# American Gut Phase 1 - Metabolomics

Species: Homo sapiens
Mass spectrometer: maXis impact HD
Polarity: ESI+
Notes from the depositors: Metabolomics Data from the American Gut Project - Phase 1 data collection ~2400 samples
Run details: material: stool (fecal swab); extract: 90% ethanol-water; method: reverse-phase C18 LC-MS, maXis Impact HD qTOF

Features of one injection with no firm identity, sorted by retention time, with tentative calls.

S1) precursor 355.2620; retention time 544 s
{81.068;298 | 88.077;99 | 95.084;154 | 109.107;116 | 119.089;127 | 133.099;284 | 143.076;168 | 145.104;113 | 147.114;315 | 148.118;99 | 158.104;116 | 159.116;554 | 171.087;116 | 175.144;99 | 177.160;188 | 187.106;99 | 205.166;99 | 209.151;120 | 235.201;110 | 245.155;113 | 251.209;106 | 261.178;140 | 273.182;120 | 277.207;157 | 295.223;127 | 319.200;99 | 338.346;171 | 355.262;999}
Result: The ion is C24H35O2+.

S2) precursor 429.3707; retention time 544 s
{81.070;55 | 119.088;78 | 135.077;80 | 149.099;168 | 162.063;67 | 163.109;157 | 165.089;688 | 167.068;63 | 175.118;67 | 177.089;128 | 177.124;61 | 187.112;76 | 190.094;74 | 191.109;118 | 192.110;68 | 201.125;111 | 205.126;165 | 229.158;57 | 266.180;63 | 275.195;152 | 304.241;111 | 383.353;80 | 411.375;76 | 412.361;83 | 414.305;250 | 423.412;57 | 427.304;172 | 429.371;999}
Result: The ion is C29H49O2+.

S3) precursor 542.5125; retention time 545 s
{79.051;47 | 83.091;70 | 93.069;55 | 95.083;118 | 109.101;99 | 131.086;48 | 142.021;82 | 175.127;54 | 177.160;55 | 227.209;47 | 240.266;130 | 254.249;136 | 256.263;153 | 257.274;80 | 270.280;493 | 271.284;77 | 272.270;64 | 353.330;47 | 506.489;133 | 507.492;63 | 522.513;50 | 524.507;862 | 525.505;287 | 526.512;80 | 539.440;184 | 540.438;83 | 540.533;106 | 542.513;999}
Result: The ion is C33H68NO4+.

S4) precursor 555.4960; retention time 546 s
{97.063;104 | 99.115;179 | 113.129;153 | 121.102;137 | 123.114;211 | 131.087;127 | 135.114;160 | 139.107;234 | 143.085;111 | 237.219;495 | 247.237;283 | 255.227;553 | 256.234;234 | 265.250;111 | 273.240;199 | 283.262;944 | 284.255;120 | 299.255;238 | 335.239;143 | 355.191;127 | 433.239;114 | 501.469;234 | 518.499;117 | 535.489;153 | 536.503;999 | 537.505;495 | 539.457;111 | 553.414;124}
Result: Tentative composition C34H67O5+. Some main peaks are unassigned, so the spectrum may be mixed.

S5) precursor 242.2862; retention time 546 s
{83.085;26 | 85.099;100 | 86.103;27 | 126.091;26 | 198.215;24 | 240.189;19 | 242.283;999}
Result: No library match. Formula: undetermined.

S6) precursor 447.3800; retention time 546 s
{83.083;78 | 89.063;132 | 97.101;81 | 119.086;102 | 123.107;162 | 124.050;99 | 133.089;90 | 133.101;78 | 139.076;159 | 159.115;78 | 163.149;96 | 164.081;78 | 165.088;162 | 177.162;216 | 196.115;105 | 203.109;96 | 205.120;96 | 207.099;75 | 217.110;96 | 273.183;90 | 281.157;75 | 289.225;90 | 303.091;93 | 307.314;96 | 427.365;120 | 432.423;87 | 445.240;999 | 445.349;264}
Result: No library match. Formula: undetermined. By mass alone: 159.115 C12H15+, 133.101 C10H13+, 97.101 C7H13+.

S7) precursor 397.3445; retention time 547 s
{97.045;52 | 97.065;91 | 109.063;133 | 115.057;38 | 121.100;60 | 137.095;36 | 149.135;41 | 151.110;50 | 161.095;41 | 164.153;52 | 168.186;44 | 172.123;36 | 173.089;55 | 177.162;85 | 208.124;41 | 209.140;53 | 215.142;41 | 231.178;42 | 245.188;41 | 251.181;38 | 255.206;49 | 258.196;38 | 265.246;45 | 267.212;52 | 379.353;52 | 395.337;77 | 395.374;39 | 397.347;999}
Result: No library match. Formula candidates: C28H45O+, score 0.52. Under C28H45O+: peaks explained: 245.188 C17H25O+, 215.142 C15H19O+, 177.162 C13H21+, 161.095 C11H13O+, 151.110 C10H15O+, 137.095 C9H13O+, 121.100 C9H13+, 109.063 C7H9O+, 97.065 C6H9O+.

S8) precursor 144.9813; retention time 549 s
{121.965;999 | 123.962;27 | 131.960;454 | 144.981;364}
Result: Likely inorganic or metal-containing ion.

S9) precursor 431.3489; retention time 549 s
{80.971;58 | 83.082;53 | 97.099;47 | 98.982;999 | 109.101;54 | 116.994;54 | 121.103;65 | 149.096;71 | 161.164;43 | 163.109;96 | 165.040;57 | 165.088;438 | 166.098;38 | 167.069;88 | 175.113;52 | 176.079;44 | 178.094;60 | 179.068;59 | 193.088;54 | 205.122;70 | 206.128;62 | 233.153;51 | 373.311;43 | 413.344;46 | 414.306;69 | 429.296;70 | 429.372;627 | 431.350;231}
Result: Tentative composition C28H47O3+. A better scan would help confirm this. Some main peaks are unassigned, so the spectrum may be mixed.

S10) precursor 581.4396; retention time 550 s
{109.098;10 | 263.234;12 | 279.232;7 | 281.246;17 "C18H33O2+" | 282.278;7 | 283.261;7 "C18H35O2+" | 297.241;7 "C18H33O3+" | 367.356;15 "C24H47O2+" | 368.366;6 | 561.480;12 | 578.490;8 | 579.549;8 | 581.439;999 "precursor"}
Result: Tentatively CCCCCCCCCCCC(=O)OCCOCCOCCOCCOC(=O)CCCCCCCCCCC or a related isomer (C32H62O7, [M+Na]+). Likely class: Glycerolipids. This ion alone may not settle the call.

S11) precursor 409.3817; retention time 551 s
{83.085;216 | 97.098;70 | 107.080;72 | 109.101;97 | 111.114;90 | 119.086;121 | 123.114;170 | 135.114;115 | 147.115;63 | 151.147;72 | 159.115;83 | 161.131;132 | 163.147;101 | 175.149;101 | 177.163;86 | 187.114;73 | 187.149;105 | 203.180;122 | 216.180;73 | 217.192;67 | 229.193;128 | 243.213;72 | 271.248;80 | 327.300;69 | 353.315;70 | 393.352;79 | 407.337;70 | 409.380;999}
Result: The ion is C30H49+.

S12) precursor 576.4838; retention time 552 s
{199.167;49 "C12H23O2+" | 227.200;999 "C14H27O2+" | 228.203;177 | 255.232;49 | 576.486;68 "precursor"}
Result: Tentatively CCCCCCCCCCCC(=O)OCCOCCOCCOCCOC(=O)CCCCCCCCCCC or a related isomer (C32H62O7, [M+NH4]+). Likely class: Glycerolipids.
Candidates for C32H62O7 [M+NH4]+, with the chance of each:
  CCCCCCCCCCCC(=O)OCCOCCOCCOCCOC(=O)CCCCCCCCCCC 0.66
  something else 0.34

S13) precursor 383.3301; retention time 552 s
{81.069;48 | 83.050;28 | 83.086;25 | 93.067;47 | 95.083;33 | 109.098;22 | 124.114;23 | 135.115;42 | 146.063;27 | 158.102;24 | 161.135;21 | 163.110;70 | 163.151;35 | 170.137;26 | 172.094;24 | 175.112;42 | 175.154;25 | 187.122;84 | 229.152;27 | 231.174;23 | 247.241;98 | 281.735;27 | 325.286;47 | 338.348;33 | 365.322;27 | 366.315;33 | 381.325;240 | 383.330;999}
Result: The ion is C27H43O+. A better scan would help confirm this.

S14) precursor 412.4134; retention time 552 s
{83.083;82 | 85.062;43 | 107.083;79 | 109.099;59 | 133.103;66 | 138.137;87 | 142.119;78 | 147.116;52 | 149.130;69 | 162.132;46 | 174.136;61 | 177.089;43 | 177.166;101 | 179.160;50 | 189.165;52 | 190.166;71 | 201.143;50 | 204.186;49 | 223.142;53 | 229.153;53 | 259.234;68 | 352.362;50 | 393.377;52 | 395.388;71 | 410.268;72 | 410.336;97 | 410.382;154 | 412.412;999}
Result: Tentative composition C26H54NO2+. A better scan would help confirm this.

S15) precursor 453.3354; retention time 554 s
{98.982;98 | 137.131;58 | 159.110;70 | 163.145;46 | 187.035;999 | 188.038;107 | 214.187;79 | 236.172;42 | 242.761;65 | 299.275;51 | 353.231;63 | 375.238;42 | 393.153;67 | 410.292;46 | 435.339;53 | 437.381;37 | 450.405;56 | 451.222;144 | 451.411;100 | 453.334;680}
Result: The ion is C30H45O3+. A better scan would help confirm this. Some main peaks are unassigned, so the spectrum may be mixed.

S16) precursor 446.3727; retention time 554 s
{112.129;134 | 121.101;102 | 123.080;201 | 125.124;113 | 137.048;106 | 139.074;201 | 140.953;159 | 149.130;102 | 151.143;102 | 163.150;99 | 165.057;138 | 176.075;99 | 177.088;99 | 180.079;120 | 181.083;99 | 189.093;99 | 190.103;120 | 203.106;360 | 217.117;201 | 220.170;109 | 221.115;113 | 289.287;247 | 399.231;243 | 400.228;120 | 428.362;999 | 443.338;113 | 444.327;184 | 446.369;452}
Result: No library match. Formula candidates: C27H48N3O2+, score 0.82. Top candidate: [M+H]+ of C27H47N3O2. Under C27H48N3O2+: fragments: 428.362 C27H46N3O+, 289.287 C21H37+, 203.106 C13H15O2+, 180.079 C13H10N+, 149.130 C11H17+, 139.074 C8H11O2+, 123.080 C8H11O+, 121.101 C9H13+. Precursor loses H2O to 428.362.

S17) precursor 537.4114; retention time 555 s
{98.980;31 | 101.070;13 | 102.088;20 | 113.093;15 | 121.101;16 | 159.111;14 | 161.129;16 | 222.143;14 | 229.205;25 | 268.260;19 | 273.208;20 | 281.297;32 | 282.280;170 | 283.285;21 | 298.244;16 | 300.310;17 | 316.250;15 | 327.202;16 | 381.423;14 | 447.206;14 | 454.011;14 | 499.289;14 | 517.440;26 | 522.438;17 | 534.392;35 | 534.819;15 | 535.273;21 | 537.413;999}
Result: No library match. Formula: undetermined. By mass alone: 121.101 C9H13+, 101.070 C4H9N2O+.

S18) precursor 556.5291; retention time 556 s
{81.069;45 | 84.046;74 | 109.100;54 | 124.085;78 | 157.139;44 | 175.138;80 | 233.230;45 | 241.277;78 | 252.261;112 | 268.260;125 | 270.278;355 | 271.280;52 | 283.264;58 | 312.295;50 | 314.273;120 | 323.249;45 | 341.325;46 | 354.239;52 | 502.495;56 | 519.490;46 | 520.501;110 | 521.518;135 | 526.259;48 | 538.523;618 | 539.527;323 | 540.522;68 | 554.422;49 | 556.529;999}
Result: C34H70NO4+; most likely C34H69NO4 as [M+H]+. No structure assigned.

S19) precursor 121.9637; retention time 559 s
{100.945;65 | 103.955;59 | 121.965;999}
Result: Likely inorganic or metal-containing ion. A better scan would help confirm this.
